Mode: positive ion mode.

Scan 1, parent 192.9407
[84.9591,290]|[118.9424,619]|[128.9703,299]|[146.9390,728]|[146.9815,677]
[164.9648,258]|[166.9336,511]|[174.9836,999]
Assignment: Reads as inorganic or metal-containing ion. Confidence 0.65. RT = 23.7 min

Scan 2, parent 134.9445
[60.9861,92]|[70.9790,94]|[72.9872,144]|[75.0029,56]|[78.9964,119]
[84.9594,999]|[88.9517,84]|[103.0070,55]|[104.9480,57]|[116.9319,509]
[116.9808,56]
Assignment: Reads as inorganic or metal-containing ion. Confidence 0.80. RT = 23.7 min

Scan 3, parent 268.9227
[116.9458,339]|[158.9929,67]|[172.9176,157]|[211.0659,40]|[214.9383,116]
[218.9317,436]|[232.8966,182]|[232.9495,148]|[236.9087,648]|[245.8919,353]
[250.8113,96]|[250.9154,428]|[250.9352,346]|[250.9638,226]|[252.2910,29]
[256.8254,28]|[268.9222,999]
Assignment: Reads as inorganic or metal-containing ion. Confidence 0.65. RT = 23.7 min

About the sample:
Organism: Mus musculus
MS platform: 6545 Q-TOF LC/MS
Extract: chloroform-methanol-water (1:3:1)
Health: ARDS
Latitude and longitude as deposited: 40.00 N, 83.02 W
Treatment: ARDS, sham treatment
Material: bronchoalveolar lavage fluid
Dataset: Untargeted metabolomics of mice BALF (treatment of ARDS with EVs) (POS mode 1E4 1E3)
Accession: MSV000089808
